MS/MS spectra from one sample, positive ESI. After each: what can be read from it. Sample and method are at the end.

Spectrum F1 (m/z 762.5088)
- 163.9871: 100
- 621.4855: 71
- 762.5070: 66 [C41H74NNaO8P+ (precursor)]
- 599.5038: 38
- 719.4641: 34 [C39H69NaO8P+ loss of C2H5N]
- 622.4902: 33
- 120.9407: 32
- 575.5021: 21
- 720.4680: 19 [C39H70NaO8P+•]
- 600.5060: 15
- 439.2164: 10
- 576.5070: 8
- 623.4893: 7
- 263.2228: 4 [C14H31O4+]
- 145.9744: 4
- 601.5093: 4
- 721.4695: 3
- 502.4069: 3
- 457.2270: 3
- 181.9978: 3
- 639.4960: 3
- 760.6090: 3
-> Probably PE 36:4, C41H74NO8P, as [M+Na]+. Another ion of the same compound would help confirm this. (p = 0.84). Observed at 554 s.

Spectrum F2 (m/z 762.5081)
- 163.9871: 100
- 621.4853: 78 [C39H66NaO4+]
- 762.5074: 71 [C41H74NNaO8P+ (precursor)]
- 599.5034: 45
- 120.9409: 40
- 719.4639: 39 [C39H69NaO8P+ loss of C2H5N]
- 622.4906: 37
- 575.5017: 22
- 720.4685: 19
- 600.5063: 17
- 439.2183: 10
- 623.4917: 9
- 576.5060: 8
- 263.2224: 5 [C14H31O4+]
- 502.4064: 5
- 721.4656: 5
- 184.0529: 4
- 601.5128: 4
- 145.9755: 4
- 457.2309: 4
- 498.3772: 4
- 639.4981: 3
-> Probably PE 36:4, C41H74NO8P, as [M+Na]+. Another ion of the same compound would help confirm this. (p = 0.85). Observed at 557 s.

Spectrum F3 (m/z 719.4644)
- 621.4856: 100 [C39H66NaO4+ loss of H3PO4]
- 599.5031: 60 [C37H68NaO4+]
- 622.4884: 48
- 619.4716: 42
- 719.4627: 39 [C39H69NaO8P+ (precursor)]
- 717.4481: 34
- 600.5057: 31
- 120.9412: 26
- 620.4691: 20
- 597.4869: 19 [C37H66NaO4+]
- 575.5002: 16
- 598.4908: 11 [C37H67NaO4+•]
- 461.1979: 10
- 601.5112: 10
- 623.4903: 9
- 439.2176: 8
- 263.2220: 8 [C14H31O4+]
- 365.1012: 7
- 457.2340: 6
- 81.0399: 6
- 437.1981: 5
- 123.0926: 5
-> Ion formula probably C39H69NaO8P+. (p = 0.51). Observed at 551 s.

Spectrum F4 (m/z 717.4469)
- 619.4697: 100 [C39H64NaO4+ loss of H3PO4]
- 717.4457: 98 [C39H67NaO8P+ (precursor)]
- 620.4727: 68
- 597.4870: 49 [C37H66NaO4+]
- 120.9399: 20
- 598.4945: 20 [C37H67NaO4+•]
- 365.0986: 19
- 621.4810: 18
- 461.2024: 13
- 261.2098: 11
- 599.5059: 10
- 715.4473: 10
- 176.0511: 9
- 715.5490: 9
- 123.0918: 9
- 439.2065: 9
- 617.4564: 9
- 317.2339: 9 [C17H33O5+]
- 200.9556: 8 [C4H3NaO6P+]
- 93.0462: 8
- 175.0093: 8
- 457.2288: 7
-> Probably PA 36:5, C39H67O8P, as [M+Na]+. (p = 0.79). Observed at 534 s.

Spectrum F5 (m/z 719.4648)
- 621.4868: 100 [C39H66NaO4+ loss of H3PO4]
- 599.5027: 73 [C37H68NaO4+]
- 622.4912: 56 [C39H67NaO4+•]
- 719.4677: 50 [C39H69NaO8P+ (precursor)]
- 600.5081: 32
- 120.9404: 21
- 623.4933: 15
- 263.2220: 11 [C14H31O4+]
- 439.2170: 10
- 601.5121: 10
- 717.4462: 8
- 95.0581: 7
- 226.9362: 7
- 457.2285: 6
- 575.4946: 5
- 109.0754: 5
- 619.4695: 5
- 364.2749: 4
- 264.2279: 4
- 147.0942: 4
- 137.1080: 4
- 337.2632: 3
-> Tentatively the lipid PA 36:4 (C39H69O8P, [M+Na]+). (p = 0.51). Observed at 556 s.

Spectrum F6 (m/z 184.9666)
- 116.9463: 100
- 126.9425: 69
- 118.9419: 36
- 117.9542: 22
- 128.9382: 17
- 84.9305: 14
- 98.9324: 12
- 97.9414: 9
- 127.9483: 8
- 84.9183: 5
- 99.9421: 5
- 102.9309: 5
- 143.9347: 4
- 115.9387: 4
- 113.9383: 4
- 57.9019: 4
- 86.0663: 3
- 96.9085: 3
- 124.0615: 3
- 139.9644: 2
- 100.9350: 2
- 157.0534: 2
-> Reads as inorganic or metal-containing ion. (p = 0.80). Observed at 564 s.

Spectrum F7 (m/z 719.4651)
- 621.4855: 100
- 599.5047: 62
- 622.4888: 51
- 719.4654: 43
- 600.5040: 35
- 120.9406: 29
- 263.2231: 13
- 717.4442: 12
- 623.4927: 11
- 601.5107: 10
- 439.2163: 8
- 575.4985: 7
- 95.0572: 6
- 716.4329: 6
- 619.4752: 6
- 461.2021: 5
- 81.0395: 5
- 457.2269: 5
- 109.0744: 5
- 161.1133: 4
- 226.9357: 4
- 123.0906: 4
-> Tentatively the lipid PA 36:4 (C39H69O8P, [M+Na]+). Observed at 555 s.

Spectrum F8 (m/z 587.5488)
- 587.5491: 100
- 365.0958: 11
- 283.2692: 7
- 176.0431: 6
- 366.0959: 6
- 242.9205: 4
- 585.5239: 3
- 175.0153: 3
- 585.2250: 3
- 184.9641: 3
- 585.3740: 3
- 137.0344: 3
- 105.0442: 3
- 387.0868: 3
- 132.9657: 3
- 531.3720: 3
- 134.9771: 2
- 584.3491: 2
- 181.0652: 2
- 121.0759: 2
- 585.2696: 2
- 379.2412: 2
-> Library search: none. No formula scored well. By mass alone: 121.0759 C7H9N2+, 105.0442 C6H5N2+. Observed at 522 s.

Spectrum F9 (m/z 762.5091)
- 163.9875: 100
- 621.4839: 80 [C39H66NaO4+]
- 575.5014: 59
- 762.5067: 58 [C41H74NNaO8P+ (precursor)]
- 599.5021: 50
- 120.9400: 46
- 622.4887: 38
- 719.4677: 25
- 576.5065: 25
- 600.5073: 18
- 720.4696: 16 [C39H70NaO8P+•]
- 439.2180: 11
- 184.0535: 8
- 577.5059: 8
- 601.5023: 7
- 263.2260: 7
- 623.4916: 7
- 123.0919: 7
- 502.4114: 6
- 236.1315: 6
- 760.6028: 6
- 95.0575: 6
-> Probably PE 36:4, C41H74NO8P, as [M+Na]+. Another ion of the same compound would help confirm this. (p = 0.83). Observed at 560 s.

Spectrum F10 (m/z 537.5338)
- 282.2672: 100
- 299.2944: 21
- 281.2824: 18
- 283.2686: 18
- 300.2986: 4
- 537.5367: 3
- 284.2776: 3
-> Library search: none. Candidate ion formulas, none certain: C34H69N2O2+ 0.19. Observed at 524 s.

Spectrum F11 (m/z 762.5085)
- 163.9872: 100
- 621.4862: 78
- 762.5084: 69 [C41H74NNaO8P+ (precursor)]
- 599.5033: 44
- 120.9408: 39
- 719.4650: 38 [C39H69NaO8P+ loss of C2H5N]
- 622.4883: 37
- 600.5059: 21
- 720.4690: 19
- 575.5005: 15
- 439.2157: 12
- 623.4901: 8
- 576.5065: 6
- 145.9752: 5
- 263.2245: 5
- 601.5102: 5
- 721.4720: 5
- 457.2267: 4
- 639.4969: 4
- 181.9984: 3
- 502.4108: 3
- 760.6108: 3
-> Probably PE 36:4, C41H74NO8P, as [M+Na]+. Another ion of the same compound would help confirm this. (p = 0.84). Observed at 556 s.

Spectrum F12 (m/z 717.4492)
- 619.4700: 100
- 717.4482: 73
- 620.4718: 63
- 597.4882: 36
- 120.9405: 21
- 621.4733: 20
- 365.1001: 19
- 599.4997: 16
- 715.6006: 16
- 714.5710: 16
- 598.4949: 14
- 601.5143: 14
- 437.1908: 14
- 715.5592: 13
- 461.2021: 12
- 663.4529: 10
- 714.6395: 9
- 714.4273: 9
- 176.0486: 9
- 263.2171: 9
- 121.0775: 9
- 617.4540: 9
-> Probably PA 36:5, C39H67O8P, as [M+Na]+. Observed at 530 s.

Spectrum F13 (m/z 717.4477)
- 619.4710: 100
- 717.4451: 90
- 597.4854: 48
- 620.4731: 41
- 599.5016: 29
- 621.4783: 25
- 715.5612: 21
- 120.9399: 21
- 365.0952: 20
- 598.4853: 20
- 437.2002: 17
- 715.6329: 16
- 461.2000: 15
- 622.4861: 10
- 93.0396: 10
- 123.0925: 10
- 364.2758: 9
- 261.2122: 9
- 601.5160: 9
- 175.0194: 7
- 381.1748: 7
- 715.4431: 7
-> Probably PA 36:5, C39H67O8P, as [M+Na]+. Observed at 539 s.

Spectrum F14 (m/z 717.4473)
- 619.4686: 100 [C39H64NaO4+ loss of H3PO4]
- 717.4460: 97 [C39H67NaO8P+ (precursor)]
- 597.4830: 54 [C37H66NaO4+]
- 620.4720: 32
- 120.9424: 31
- 437.1974: 28
- 598.4890: 26
- 715.6314: 24
- 621.4854: 22 [C39H66NaO4+ loss of HO4P]
- 599.5037: 19
- 317.2387: 13
- 461.2066: 12 [C23H35NaO6P+]
- 365.0973: 11
- 622.4909: 11
- 715.5755: 11
- 715.4331: 9
- 595.4684: 9 [C37H64NaO4+]
- 123.0900: 9
- 147.0941: 8
- 135.0942: 8
- 263.2238: 7
- 107.0604: 7
-> Probably PA 36:5, C39H67O8P, as [M+Na]+. (p = 0.79). Observed at 536 s.

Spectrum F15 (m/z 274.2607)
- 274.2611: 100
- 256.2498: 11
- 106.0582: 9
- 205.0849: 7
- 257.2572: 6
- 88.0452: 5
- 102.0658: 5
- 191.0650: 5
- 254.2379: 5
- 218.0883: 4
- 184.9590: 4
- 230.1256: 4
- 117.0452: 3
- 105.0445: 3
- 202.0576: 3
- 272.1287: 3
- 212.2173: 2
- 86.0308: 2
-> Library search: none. No formula scored well. Losses from the precursor: H2O to 256.2498. By mass alone: 102.0658 C3H8N3O+. Observed at 518 s.

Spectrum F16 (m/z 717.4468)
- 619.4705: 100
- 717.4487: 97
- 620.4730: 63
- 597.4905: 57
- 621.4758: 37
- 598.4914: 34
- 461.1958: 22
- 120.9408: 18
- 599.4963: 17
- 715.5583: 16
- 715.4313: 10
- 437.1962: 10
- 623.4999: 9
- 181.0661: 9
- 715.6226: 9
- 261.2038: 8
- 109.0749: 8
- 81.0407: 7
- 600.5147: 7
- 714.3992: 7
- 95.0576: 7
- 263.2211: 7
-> Ion formula probably C39H67NaO8P+. This scan alone may not settle the call. Observed at 535 s.

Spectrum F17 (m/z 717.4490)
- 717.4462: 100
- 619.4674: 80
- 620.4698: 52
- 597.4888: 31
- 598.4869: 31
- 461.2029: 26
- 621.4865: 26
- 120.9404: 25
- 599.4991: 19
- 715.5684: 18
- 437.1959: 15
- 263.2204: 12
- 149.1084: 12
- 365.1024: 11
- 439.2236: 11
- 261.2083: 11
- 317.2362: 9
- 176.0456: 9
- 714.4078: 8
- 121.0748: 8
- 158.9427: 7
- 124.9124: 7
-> Probably PA 36:5, C39H67O8P, as [M+Na]+. Observed at 538 s.

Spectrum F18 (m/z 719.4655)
- 621.4849: 100 [C39H66NaO4+ loss of H3PO4]
- 599.5021: 52 [C37H68NaO4+]
- 719.4662: 41 [C39H69NaO8P+ (precursor)]
- 622.4892: 39
- 600.5065: 21
- 120.9407: 18
- 623.4926: 12
- 601.5048: 10
- 263.2242: 8
- 575.5056: 8 [C37H67O4+]
- 439.2207: 8 [C21H37NaO6P+]
- 337.2624: 6
- 364.2736: 6
- 123.0914: 6
- 619.4622: 6
- 95.0569: 5
- 717.4459: 5
- 109.0729: 5
- 457.2303: 4 [C21H39NaO7P+]
- 624.5020: 3
- 338.2654: 3
- 133.0764: 3
-> Tentatively the lipid PA 36:4 (C39H69O8P, [M+Na]+). (p = 0.50). Observed at 560 s.

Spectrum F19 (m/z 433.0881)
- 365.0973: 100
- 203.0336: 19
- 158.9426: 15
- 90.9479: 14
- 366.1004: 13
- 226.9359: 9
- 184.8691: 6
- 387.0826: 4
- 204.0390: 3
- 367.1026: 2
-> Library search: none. Candidate ion formulas, none certain: C19H22BrN4O3+ 0.09. Observed at 555 s.

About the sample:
Source: Cortinarius cacaocolor
Mass spectrometer: impact HD
Material: mushroom fruiting body tissue
Extract: methanol
Setting: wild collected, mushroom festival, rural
Title: Mount Pisgah Mushrooms 2019 Samples
Accession: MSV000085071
